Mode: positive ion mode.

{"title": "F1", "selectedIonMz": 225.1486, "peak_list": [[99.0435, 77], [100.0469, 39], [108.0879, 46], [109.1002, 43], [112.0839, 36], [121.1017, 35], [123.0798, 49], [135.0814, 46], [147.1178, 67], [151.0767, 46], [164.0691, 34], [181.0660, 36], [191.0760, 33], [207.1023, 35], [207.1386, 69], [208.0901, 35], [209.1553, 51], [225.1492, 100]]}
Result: The ion is C13H21O3+. Eluted at 154 s.

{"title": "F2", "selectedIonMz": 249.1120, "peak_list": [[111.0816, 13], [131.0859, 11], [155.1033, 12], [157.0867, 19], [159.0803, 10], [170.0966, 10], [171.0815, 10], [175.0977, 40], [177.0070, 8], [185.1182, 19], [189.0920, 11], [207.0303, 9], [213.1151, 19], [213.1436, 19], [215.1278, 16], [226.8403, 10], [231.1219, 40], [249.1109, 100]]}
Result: Tentative composition C14H17O4+. This scan alone may not settle the call. Eluted at 156 s.

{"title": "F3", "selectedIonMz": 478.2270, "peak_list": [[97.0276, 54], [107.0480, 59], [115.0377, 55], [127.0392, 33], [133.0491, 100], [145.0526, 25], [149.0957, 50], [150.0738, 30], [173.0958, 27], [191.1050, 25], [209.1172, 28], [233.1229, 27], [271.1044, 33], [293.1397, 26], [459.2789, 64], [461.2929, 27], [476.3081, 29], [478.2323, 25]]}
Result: The ion is C21H36NO11+. This scan alone may not settle the call. Eluted at 157 s.

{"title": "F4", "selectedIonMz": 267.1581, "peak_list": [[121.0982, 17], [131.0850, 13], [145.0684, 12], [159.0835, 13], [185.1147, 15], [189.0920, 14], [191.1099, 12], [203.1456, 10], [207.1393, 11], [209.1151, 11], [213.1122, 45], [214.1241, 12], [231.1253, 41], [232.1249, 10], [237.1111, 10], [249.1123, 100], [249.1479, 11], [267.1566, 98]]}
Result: Mass differences fit H2O to 249.1479. By mass alone: 131.0850 C10H11+. Eluted at 159 s.

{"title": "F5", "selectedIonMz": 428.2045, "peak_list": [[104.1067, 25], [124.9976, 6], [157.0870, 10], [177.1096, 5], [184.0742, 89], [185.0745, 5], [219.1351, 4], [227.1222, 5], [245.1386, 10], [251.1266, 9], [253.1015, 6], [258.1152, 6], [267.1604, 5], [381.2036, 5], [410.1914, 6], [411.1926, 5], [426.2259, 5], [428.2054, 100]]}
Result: Tentatively the lipid LPC 9:1;O2 (C17H34NO9P, [M+H]+). (p = 0.57). Eluted at 159 s.
Annotated peaks: 104.1067: C5H14NO+; 184.0742: C5H15NO4P+; 245.1386: C12H21O5+; 251.1266: C14H19O4+; 267.1604: C15H23O4+; 410.1914: C17H33NO8P+ (loss of H2O); 428.2054: C17H35NO9P+ precursor

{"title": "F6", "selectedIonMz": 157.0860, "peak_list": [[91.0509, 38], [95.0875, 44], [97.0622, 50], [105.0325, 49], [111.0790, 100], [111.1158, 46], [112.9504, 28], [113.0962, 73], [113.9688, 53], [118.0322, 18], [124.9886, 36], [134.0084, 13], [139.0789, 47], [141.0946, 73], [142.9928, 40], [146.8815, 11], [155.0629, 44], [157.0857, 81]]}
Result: The ion is C8H13O3+. Much of the strong signal is not assigned to this ion. Eluted at 162 s.

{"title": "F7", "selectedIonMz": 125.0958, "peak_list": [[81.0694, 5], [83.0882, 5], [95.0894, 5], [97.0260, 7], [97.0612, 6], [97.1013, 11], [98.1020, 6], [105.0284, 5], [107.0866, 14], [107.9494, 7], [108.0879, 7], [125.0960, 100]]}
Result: Tentative composition C8H13O+. Eluted at 163 s.

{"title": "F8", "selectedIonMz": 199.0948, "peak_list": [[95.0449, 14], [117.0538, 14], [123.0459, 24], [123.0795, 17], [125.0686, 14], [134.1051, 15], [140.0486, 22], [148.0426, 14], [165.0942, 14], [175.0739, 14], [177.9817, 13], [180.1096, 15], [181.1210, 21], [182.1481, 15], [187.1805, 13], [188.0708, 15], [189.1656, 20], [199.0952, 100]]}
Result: Tentative composition C8H16NaO4+. This scan alone may not settle the call. Much of the strong signal is not assigned to this ion. Eluted at 163 s.

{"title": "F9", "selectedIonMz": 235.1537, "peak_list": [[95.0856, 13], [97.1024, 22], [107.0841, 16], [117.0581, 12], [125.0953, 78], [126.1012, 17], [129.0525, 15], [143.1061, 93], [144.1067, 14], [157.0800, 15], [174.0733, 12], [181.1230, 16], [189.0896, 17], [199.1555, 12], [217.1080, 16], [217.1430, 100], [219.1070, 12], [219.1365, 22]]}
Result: Tentative composition C11H23O5+. (p = 0.60). Eluted at 164 s.
Annotated peaks: 95.0856: C7H11+; 125.0953: C8H13O+; 143.1061: C8H15O2+ (loss of C3H8O3); 181.1230: C11H17O2+ (loss of 3 H2O); 217.1430: C11H21O4+ (loss of H2O)

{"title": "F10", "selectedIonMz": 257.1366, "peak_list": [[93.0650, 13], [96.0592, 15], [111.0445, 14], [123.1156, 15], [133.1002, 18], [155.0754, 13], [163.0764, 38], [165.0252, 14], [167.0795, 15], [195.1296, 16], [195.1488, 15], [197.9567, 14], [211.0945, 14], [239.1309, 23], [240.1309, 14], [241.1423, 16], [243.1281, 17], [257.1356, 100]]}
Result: Tentative composition C11H22NaO5+. Another ion of the same compound would help confirm this. Eluted at 164 s.

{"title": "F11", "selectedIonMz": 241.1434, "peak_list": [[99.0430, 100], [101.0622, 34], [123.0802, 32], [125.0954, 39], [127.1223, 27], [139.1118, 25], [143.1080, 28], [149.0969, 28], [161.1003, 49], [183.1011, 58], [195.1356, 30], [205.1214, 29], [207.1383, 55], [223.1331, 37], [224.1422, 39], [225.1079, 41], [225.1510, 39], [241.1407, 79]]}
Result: Ranked ion formulas (unconfirmed): C13H21O4+ 0.82. If right, neutral C13H20O4, [M+H]+. Assuming C13H21O4+: fragment formulas: 223.1331 C13H19O3+, 205.1214 C13H17O2+, 183.1011 C10H15O3+, 149.0969 C10H13O+, 139.1118 C9H15O+, 125.0954 C8H13O+, 123.0802 C8H11O+, 99.0430 C5H7O2+. Mass differences fit H2O to 223.1331, 2 H2O to 205.1214. Eluted at 165 s.

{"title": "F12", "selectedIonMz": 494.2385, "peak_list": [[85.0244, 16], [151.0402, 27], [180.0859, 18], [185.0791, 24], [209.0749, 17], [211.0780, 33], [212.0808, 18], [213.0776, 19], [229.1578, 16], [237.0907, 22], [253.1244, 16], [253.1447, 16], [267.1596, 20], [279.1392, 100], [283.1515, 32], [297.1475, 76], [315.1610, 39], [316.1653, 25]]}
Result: Tentative composition C25H36NO9+. This scan alone may not settle the call. Eluted at 167 s.

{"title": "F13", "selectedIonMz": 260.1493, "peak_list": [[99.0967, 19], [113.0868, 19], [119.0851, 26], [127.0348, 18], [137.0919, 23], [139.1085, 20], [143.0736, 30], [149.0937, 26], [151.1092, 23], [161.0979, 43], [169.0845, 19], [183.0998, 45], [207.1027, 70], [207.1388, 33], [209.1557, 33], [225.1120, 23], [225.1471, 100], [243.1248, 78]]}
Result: Tentative composition C12H22NO5+. Much of the strong signal is not assigned to this ion. Eluted at 168 s.

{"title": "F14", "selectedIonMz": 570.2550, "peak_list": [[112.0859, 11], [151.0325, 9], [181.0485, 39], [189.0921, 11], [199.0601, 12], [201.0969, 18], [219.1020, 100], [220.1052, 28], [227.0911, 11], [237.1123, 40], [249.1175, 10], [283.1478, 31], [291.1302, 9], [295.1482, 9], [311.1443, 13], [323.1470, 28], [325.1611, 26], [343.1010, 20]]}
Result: Tentative composition C27H40NO12+. (p = 0.70). Eluted at 168 s.
Possible structures for C27H36O12 [M+NH4]+ (probability): COc1ccc(C(O)C(CO)c2cc(C=CCOC3OC(CO)C(O)C(O)C3O)cc(OC)c2O)cc1OC, p=0.09; Lyoniside, COc1cc(C2c3c(cc(OC)c(O)c3OC)CC(CO)C2COC2OCC(O)C(O)C2O)cc(OC)c1O, p=0.04; COc1cc(C2c3c(cc(OC)c(OC4OCC(O)C(O)C4O)c3OC)CC(CO)C2CO)cc(OC)c1O, p=0.03; none of these, p=0.84
Annotated peaks: 181.0485: C9H9O4+; 189.0921: C12H13O2+; 199.0601: C9H11O5+; 219.1020: C13H15O3+; 227.0911: C11H15O5+; 237.1123: C13H17O4+; 283.1478: C22H19+; 295.1482: C23H19+; 311.1443: C23H19O+; 323.1470: C17H23O6+; 343.1010: C15H19O9+

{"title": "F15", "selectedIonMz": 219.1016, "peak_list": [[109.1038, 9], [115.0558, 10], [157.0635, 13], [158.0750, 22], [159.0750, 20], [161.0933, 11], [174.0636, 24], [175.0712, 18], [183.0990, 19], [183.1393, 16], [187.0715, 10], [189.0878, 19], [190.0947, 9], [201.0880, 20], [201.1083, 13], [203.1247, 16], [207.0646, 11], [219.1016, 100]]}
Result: Tentative composition C13H15O3+. Much of the strong signal is not assigned to this ion. Eluted at 169 s.

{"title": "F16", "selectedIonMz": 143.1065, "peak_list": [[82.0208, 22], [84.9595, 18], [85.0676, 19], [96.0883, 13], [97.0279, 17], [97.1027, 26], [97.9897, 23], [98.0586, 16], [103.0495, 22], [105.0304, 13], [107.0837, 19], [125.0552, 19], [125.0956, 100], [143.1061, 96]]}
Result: Likely formula C8H14O2 ([M+H]+, ion C8H15O2+). Eluted at 171 s.

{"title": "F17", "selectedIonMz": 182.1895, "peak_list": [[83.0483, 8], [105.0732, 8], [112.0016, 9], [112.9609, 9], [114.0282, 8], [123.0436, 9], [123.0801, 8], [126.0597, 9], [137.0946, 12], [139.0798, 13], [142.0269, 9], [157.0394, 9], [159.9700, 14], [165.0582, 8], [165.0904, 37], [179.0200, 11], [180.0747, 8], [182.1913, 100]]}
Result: Tentative composition C12H24N+. This scan alone may not settle the call. Eluted at 172 s.

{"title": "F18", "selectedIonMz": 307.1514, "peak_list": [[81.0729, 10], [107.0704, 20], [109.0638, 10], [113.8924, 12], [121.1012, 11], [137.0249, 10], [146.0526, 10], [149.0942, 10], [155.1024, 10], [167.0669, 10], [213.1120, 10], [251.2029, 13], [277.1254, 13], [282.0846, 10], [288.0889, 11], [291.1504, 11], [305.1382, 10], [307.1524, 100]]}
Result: Tentative composition C15H24NaO5+. This scan alone may not settle the call. Eluted at 172 s.

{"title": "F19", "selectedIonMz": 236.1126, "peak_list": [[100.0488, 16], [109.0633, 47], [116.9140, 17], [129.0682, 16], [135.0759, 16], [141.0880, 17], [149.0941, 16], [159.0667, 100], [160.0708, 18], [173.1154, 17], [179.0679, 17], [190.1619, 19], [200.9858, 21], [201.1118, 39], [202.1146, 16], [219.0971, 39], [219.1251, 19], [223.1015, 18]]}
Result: Tentative composition C9H18NO6+. This scan alone may not settle the call. Eluted at 173 s.

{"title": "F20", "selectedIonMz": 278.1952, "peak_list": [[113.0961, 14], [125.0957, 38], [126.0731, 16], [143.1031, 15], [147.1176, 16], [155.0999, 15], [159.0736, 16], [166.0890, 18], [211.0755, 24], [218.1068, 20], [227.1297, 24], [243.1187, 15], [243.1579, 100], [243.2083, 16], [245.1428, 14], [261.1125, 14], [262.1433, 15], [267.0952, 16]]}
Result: Mass differences fit H2O + NH3 to 243.1579. By mass alone: 147.1176 C11H15+. Eluted at 175 s.

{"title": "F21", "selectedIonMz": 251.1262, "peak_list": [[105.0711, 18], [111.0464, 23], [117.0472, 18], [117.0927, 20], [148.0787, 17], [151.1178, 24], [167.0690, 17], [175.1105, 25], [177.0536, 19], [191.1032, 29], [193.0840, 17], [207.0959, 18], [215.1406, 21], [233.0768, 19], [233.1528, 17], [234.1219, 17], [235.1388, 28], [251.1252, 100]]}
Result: Tentative composition C12H20NaO4+. The call may need more than this one scan. Eluted at 175 s.

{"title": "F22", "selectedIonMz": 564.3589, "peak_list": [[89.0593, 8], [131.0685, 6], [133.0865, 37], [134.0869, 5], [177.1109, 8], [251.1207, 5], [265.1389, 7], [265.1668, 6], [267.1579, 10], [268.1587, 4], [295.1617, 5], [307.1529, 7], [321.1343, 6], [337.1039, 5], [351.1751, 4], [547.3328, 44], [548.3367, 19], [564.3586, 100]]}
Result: [M+NH4]+ of C24H50O13, probably dodecaethylene glycol, OCCOCCOCCOCCOCCOCCOCCOCCOCCOCCOCCOCCO. (p = 0.80). Eluted at 176 s.
Possible structures for C24H50O13 [M+NH4]+ (probability): dodecaethylene glycol, OCCOCCOCCOCCOCCOCCOCCOCCOCCOCCOCCOCCO, p=0.80; none of these, p=0.20
Annotated peaks: 89.0593: C4H9O2+ from *CCOCCO; 133.0865: C6H13O3+ from *CCOCCOCCO; 265.1668: C15H23NO3+•; 267.1579: C15H23O4+; 307.1529: C17H23O5+; 547.3328: C24H51O13+ (loss of NH3); 564.3586: C24H54NO13+ precursor

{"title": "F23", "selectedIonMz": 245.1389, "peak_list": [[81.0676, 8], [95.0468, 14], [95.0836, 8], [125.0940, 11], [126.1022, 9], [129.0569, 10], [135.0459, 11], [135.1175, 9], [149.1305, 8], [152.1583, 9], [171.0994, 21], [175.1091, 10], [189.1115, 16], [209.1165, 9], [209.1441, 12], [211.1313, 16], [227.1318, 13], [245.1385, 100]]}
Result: The ion is C12H21O5+. This scan alone may not settle the call. Eluted at 177 s.

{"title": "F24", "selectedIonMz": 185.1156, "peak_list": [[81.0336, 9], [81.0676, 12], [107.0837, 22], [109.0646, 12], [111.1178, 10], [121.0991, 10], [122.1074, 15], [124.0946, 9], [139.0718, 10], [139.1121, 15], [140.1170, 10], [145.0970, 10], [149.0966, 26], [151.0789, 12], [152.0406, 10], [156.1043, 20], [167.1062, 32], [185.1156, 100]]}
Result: Mass differences fit CH2O2 + H2O to 121.0991. By mass alone: 145.0970 C6H13N2O2+, 139.1121 C9H15O+. Eluted at 178 s.

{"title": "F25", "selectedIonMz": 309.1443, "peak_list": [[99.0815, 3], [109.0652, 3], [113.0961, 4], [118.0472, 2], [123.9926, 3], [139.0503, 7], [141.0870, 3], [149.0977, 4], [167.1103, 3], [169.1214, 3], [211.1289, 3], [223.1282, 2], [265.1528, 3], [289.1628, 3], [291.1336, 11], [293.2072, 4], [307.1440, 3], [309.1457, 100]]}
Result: Ranked ion formulas (unconfirmed): C15H21N2O5+ 0.58. If right, neutral C15H20N2O5, [M+H]+. Assuming C15H21N2O5+: peaks explained: 291.1336 C15H19N2O4+, 169.1214 C10H17O2+, 139.0503 C6H7N2O2+, 113.0961 C7H13O+, 109.0652 C7H9O+. Mass differences fit H2O to 291.1336, CO2 to 265.1528. Eluted at 181 s.

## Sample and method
Species: Homo sapiens
Acquired on: maXis
Preparation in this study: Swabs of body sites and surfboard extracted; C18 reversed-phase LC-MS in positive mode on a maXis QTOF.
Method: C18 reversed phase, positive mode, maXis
Material: skin swab: Chest
Title: Surferbiome Ireland
MassIVE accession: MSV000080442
